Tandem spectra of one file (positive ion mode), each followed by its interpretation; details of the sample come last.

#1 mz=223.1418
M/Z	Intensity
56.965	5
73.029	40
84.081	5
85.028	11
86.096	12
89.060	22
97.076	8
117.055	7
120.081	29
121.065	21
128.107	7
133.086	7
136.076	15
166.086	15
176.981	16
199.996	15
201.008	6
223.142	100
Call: Ion C10H20N2NaO2+, likely [M+Na]+ of C10H20N2O2; structure open. This ion alone may not settle the call. Eluted at 63 s.
Peaks: 223.142 C10H20N2NaO2+ (precursor); 136.076 C8H10NO+; 128.107 C7H14NO+; 121.065 C8H9O+; 120.081 C8H10N+; 97.076 C5H9N2+; 86.096 C5H12N+; 85.028 C4H5O2+; 84.081 C5H10N+; 73.029 C3H5O2+

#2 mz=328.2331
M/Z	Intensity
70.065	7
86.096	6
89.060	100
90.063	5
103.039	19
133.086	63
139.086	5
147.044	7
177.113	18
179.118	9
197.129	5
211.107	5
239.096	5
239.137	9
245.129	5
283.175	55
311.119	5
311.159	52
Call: Ion C14H34NO7+, likely [M+NH4]+ of C14H30O7; structure open. Class: Organooxygen compounds. Eluted at 63 s.
Candidates for C14H30O7 [M+NH4]+, with the chance of each: 0.38 CCOCCOCCOCCOCCOCCOCCO; 0.04 CCC(O)COCCOCCOCCOCCOCCO; 0.58 something else
Peaks: 283.175 C12H27O7+; 177.113 C8H17O4+; 103.039 C4H7O3+; 89.060 C4H9O2+

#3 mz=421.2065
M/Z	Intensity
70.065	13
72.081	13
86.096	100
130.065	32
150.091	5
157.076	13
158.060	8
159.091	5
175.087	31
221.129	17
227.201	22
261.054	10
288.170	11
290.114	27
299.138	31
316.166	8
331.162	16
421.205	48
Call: By mass alone: 159.091 C10H11N2+, 157.076 C10H9N2+, 150.091 C9H12NO+, 130.065 C9H8N+, 86.096 C5H12N+, 72.081 C4H10N+, 70.065 C4H8N+. Possible markers: 130.065 (indole methylene), 86.096 (leucine or isoleucine immonium). No confident formula. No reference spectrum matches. Eluted at 61 s.

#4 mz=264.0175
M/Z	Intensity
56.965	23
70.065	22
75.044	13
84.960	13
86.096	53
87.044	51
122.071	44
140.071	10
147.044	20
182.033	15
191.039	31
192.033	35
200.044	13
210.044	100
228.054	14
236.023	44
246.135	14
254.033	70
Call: Neutral losses: CO to 236.023. By mass alone: 140.071 C7H10NO2+, 87.044 C4H7O2+, 75.044 C3H7O2+, 70.065 C4H8N+. Possible markers: 70.065 (proline immonium). No confident formula. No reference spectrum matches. Eluted at 64 s.

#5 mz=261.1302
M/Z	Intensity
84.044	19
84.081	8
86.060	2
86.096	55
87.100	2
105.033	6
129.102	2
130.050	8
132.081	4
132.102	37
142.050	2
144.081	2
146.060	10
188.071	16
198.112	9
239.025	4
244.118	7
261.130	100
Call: By mass alone: 132.102 C6H14NO2+, 86.096 C5H12N+. Possible markers: 86.096 (leucine or isoleucine immonium). No confident formula. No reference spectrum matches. Eluted at 63 s.

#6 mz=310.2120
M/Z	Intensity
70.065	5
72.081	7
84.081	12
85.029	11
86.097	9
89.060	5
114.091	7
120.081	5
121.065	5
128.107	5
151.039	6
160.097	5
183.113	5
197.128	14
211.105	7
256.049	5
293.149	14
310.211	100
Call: Ion C16H28N3O3+, likely [M+H]+ of C16H27N3O3; structure open. This scan alone may not settle the call. Eluted at 62 s.
Peaks: 310.211 C16H28N3O3+ (precursor); 197.128 C10H17N2O2+; 183.113 C9H15N2O2+; 160.097 C7H14NO3+; 151.039 C8H7O3+; 128.107 C7H14NO+; 121.065 C8H9O+; 120.081 C8H10N+; 114.091 C6H12NO+; 86.097 C5H12N+; 85.029 C4H5O2+; 84.081 C5H10N+; 72.081 C4H10N+; 70.065 C4H8N+

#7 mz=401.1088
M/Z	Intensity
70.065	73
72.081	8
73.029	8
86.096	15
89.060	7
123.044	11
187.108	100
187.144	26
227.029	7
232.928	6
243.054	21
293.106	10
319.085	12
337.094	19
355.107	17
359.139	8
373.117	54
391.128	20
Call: Neutral losses: CH2O2 + H2O to 337.094. By mass alone: 123.044 C7H7O2+, 89.060 C4H9O2+, 86.096 C5H12N+, 73.029 C3H5O2+, 72.081 C4H10N+, 70.065 C4H8N+. Possible markers: 70.065 (proline immonium). No confident formula. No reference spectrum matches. Eluted at 62 s.

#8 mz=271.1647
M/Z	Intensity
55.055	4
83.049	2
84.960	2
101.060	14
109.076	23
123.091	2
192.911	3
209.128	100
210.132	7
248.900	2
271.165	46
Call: Ion C13H23N2O4+, likely [M+H]+ of C13H22N2O4; structure open. This scan alone may not settle the call. Eluted at 62 s.
Peaks: 271.165 C13H23N2O4+ (precursor); 209.128 C11H17N2O2+; 109.076 C6H9N2+; 101.060 C5H9O2+; 55.055 C4H7+

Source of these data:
Organism: Homo sapiens
Instrument: Q Exactive
Study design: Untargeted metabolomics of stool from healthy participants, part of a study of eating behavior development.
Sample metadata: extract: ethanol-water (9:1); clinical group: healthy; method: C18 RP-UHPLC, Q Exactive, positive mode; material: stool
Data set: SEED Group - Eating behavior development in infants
Keywords: Metabolomics
MassIVE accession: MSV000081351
